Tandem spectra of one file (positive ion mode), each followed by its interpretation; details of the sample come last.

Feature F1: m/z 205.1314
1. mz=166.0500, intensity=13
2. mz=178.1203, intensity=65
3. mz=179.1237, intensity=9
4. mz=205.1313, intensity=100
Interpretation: Tentative composition C10H18N2NaO+. (p = 0.84). RT 172 s.

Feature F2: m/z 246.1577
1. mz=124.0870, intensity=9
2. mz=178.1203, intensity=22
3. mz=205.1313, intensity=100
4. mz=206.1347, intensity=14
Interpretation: Tentative composition C12H21N3NaO+. This ion alone may not settle the call. (p = 0.84). RT 173 s.

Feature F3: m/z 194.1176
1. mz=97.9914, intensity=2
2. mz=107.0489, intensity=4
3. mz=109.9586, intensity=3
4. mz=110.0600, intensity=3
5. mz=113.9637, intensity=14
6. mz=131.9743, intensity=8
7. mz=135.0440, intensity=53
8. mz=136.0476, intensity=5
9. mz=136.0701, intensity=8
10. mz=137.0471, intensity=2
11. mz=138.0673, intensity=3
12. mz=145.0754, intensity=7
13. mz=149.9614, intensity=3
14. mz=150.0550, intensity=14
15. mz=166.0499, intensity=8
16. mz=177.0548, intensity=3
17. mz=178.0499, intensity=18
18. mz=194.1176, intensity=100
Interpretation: Ion C11H16NO2+, likely [M+H]+ of C11H15NO2; structure open. (p = 0.72). RT 173 s.

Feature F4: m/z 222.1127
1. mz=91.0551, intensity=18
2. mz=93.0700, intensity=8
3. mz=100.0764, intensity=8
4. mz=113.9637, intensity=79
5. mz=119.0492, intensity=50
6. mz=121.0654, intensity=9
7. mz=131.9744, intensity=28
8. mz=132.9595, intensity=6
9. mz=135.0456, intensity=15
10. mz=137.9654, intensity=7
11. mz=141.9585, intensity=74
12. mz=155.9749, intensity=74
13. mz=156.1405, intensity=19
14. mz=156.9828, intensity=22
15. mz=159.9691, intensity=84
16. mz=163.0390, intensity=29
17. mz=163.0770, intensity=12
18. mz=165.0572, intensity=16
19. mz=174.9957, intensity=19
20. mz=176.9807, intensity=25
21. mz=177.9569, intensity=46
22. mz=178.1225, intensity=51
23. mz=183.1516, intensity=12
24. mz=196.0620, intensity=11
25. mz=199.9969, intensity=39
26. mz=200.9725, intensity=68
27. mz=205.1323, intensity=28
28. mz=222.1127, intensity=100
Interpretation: Composition C12H16NO3+; not identified further. A better scan would help confirm this. Some main peaks are unassigned, so the spectrum may be mixed. RT 174 s.

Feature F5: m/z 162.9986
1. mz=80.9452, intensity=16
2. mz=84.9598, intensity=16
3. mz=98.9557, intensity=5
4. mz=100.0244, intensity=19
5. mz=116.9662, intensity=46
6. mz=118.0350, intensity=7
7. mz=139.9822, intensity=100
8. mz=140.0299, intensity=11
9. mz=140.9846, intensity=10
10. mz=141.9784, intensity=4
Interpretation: Likely inorganic or metal-containing ion. (p = 0.80). RT 175 s.

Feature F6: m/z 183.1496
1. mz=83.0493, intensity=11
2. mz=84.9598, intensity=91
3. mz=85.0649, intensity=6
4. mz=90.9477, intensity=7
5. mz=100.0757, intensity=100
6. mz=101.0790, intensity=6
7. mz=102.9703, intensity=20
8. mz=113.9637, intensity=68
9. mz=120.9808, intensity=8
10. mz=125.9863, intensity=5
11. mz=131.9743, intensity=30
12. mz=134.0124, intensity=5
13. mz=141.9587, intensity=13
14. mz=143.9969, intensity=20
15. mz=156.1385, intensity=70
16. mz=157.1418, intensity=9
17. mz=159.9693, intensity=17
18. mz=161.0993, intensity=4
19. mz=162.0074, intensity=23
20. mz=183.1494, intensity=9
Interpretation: Composition C10H19N2O+; not identified further. A better scan would help confirm this. Some main peaks are unassigned, so the spectrum may be mixed. RT 177 s.

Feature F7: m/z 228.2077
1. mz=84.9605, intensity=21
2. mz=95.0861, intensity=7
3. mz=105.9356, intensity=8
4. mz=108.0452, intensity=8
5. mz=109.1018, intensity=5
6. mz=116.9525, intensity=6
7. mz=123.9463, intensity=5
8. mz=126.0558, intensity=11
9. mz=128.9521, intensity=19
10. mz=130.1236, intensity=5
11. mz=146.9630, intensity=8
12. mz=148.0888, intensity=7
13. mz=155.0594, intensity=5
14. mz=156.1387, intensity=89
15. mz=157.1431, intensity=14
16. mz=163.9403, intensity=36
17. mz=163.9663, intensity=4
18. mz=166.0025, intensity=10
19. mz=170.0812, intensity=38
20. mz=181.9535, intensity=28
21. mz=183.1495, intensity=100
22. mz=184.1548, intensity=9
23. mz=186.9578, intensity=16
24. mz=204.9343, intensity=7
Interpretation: Tentative composition C12H26N3O+. A better scan would help confirm this. RT 177 s.

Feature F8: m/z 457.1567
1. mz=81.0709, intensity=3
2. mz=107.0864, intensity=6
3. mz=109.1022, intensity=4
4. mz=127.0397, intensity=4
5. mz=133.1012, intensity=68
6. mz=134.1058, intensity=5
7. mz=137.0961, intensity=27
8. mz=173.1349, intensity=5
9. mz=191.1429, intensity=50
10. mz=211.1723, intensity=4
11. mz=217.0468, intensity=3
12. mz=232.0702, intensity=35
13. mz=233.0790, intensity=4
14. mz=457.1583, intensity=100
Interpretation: Tentative composition C21H26N2NaO8+. This ion alone may not settle the call. (p = 0.70). RT 178 s.

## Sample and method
Species: Zea mays
MS platform: Q-Exactive
Preparation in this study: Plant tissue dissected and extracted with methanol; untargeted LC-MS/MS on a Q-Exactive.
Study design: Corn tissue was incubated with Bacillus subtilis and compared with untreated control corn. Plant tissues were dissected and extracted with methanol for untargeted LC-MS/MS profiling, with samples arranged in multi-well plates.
Extract: methanol
Material: corn plant tissue
Treatment: untreated control
Study: Corn-Bacillus Interaction V
